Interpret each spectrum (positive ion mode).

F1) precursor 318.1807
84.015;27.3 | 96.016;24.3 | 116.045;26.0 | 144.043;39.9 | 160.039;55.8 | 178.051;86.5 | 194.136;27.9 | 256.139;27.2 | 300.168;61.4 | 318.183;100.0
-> No annotation. Elutes at 3.3 min.

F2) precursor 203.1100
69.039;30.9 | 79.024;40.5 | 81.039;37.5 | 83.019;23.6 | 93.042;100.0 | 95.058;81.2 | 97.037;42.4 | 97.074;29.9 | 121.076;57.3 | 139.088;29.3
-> No confident match or formula. Elutes at 3.4 min.

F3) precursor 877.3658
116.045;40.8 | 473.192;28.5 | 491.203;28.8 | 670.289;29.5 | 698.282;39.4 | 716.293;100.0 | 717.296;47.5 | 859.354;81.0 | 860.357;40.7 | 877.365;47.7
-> Losses from the precursor: H2O to 859.354. Elutes at 3.4 min.

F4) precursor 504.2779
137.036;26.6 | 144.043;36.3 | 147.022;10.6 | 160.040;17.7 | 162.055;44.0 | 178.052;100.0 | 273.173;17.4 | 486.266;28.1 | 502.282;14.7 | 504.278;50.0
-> Losses from the precursor: H2O to 486.266. Elutes at 3.5 min.

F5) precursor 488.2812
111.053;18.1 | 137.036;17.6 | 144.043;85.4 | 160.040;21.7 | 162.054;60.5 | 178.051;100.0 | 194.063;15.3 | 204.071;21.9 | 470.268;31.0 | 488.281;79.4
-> Losses from the precursor: H2O to 470.268. Elutes at 3.6 min.

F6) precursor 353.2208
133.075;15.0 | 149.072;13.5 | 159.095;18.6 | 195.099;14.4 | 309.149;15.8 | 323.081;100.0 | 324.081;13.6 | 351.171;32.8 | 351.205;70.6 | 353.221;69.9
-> Best ion formula, uncertain: C20H30N2NaO2+. This scan alone may not settle the call. Much of the strong signal is not assigned to this ion. Elutes at 3.7 min.

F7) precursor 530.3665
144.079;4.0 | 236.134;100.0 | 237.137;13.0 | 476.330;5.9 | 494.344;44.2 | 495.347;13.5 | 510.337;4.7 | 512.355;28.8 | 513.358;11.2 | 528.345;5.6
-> Losses from the precursor: H2O to 512.355, 2 H2O to 494.344. Elutes at 3.7 min.

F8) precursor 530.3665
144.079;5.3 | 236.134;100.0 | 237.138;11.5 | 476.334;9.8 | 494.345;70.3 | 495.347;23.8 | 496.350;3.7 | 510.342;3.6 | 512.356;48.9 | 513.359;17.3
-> Losses from the precursor: H2O to 512.356, 2 H2O to 494.345. Elutes at 3.8 min.

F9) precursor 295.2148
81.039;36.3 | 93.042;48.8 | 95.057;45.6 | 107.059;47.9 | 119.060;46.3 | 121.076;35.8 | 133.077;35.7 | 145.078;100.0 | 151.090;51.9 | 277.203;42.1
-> Losses from the precursor: H2O to 277.203. Fragments with one fitting formula: 121.076 C7H9N2+, 119.060 C7H7N2+. Elutes at 3.8 min.

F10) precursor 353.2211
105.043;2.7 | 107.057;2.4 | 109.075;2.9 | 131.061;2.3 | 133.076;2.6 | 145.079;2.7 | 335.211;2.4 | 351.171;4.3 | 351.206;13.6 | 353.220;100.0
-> Best ion formula, uncertain: C20H30N2NaO2+. This scan alone may not settle the call. Elutes at 3.8 min.

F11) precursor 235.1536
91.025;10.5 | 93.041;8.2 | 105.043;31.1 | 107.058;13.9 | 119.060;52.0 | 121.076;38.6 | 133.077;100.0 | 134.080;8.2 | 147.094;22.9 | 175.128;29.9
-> Fragments with one fitting formula: 121.076 C7H9N2+, 119.060 C7H7N2+. Elutes at 3.8 min.

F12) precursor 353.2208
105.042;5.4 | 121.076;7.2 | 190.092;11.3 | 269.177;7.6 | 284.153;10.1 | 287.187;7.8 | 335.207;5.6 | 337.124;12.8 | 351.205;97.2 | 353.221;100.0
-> Best ion formula, uncertain: C20H30N2NaO2+. This scan alone may not settle the call. Elutes at 3.9 min.

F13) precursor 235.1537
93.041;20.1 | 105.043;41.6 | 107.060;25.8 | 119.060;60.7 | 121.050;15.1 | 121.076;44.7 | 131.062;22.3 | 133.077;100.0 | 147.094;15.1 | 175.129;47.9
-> Fragments with one fitting formula: 121.076 C7H9N2+, 119.060 C7H7N2+, 107.060 C6H7N2+. Elutes at 3.9 min.

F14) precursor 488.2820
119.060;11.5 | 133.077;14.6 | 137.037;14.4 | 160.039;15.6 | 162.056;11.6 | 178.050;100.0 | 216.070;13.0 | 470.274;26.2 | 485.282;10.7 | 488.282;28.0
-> Fragments with one fitting formula: 119.060 C7H7N2+. Elutes at 3.9 min.

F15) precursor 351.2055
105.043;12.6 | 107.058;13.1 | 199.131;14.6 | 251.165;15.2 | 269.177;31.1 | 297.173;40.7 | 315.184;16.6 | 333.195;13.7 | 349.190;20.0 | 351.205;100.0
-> Losses from the precursor: H2O to 333.195, 2 H2O to 315.184, 3 H2O to 297.173. Elutes at 3.9 min.

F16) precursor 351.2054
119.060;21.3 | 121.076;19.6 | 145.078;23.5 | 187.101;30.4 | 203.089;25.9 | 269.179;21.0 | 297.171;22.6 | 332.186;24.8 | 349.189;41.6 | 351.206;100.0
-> Fragments with one fitting formula: 121.076 C7H9N2+, 119.060 C7H7N2+. Elutes at 3.9 min.

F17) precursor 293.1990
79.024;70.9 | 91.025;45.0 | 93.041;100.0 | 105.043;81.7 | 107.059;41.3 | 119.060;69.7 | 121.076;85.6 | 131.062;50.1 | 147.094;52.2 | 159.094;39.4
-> Fragments with one fitting formula: 121.076 C7H9N2+, 119.060 C7H7N2+. Elutes at 4.0 min.

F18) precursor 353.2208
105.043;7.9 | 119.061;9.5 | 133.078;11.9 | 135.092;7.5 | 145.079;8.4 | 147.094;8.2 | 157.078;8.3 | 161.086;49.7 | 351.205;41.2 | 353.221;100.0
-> Best ion formula, uncertain: C20H30N2NaO2+. This scan alone may not settle the call. Elutes at 4.0 min.

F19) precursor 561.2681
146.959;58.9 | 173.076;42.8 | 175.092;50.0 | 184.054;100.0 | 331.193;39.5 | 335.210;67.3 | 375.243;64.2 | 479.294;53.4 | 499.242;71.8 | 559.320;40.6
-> No confident match or formula. Elutes at 4.1 min.

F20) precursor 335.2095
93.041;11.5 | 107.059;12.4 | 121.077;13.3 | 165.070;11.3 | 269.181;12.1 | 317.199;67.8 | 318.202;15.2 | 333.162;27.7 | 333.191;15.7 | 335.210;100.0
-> Losses from the precursor: H2O to 317.199. Elutes at 4.2 min.

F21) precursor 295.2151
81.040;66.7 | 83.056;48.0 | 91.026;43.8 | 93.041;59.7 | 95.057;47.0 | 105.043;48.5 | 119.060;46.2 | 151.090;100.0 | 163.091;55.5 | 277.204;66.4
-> Losses from the precursor: H2O to 277.204. Fragments with one fitting formula: 119.060 C7H7N2+. Elutes at 4.2 min.

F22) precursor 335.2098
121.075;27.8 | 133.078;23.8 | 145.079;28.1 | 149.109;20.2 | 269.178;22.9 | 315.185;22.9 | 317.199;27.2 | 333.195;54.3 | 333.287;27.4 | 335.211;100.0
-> Losses from the precursor: H2O to 317.199. Fragments with one fitting formula: 121.075 C7H9N2+. Elutes at 4.2 min.

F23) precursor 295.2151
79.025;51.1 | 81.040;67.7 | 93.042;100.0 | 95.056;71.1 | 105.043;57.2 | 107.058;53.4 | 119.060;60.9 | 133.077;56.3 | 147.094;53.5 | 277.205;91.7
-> Losses from the precursor: H2O to 277.205. Fragments with one fitting formula: 119.060 C7H7N2+. Elutes at 4.2 min.

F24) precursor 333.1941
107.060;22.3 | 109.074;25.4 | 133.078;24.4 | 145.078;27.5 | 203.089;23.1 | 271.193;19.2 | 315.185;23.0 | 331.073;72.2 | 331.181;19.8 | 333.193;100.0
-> Fragments with one fitting formula: 107.060 C6H7N2+. Elutes at 4.3 min.

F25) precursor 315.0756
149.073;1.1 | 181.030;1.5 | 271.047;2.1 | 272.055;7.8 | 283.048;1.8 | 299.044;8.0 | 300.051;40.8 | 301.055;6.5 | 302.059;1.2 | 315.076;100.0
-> Formula candidates: C12H16N2O6P+, score 0.08. Elutes at 4.3 min.

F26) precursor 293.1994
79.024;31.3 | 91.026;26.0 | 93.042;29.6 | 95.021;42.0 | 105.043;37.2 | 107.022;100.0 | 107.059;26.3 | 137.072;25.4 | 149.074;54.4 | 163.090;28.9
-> No confident match or formula. Elutes at 4.3 min.

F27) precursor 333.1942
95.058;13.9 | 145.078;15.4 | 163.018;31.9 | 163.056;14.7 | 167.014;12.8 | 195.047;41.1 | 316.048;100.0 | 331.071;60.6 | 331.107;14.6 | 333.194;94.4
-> Not annotated. Elutes at 4.3 min.

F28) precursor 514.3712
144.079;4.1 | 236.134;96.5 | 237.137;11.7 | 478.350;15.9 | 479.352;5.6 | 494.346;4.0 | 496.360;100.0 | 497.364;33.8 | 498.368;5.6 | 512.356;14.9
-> Losses from the precursor: H2O to 496.360, 2 H2O to 478.350. Elutes at 4.3 min.

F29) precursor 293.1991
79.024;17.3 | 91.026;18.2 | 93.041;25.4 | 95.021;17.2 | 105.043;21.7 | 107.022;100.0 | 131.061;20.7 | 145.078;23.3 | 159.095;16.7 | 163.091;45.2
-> Not annotated. Elutes at 4.4 min.

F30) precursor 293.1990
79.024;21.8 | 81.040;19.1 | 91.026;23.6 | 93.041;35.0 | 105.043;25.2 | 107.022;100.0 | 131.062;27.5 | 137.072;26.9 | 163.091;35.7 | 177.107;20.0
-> No confident match or formula. Elutes at 4.4 min.

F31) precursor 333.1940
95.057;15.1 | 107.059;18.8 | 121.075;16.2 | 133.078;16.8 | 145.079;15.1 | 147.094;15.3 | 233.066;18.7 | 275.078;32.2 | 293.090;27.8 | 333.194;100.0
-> Fragments with one fitting formula: 121.075 C7H9N2+. Elutes at 4.4 min.

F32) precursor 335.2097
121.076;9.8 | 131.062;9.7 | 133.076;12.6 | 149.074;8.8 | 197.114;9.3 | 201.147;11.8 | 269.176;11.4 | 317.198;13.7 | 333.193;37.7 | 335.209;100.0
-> Losses from the precursor: H2O to 317.198. Fragments with one fitting formula: 133.076 C8H9N2+, 121.076 C7H9N2+. Elutes at 4.4 min.

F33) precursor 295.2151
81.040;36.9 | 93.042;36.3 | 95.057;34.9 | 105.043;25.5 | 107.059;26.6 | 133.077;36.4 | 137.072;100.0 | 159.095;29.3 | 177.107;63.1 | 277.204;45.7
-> Losses from the precursor: H2O to 277.204. Elutes at 4.5 min.

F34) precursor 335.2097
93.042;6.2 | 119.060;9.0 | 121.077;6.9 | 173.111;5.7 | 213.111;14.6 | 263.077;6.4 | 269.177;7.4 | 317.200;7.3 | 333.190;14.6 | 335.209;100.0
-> Fragments with one fitting formula: 119.060 C7H7N2+. Elutes at 4.5 min.

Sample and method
Species: Cortinarius flexipes
MS platform: impact HD
Extract: methanol
Material: mushroom fruiting body tissue
Setting: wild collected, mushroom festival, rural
Study: Mount Pisgah Mushrooms 2019 Samples
Accession: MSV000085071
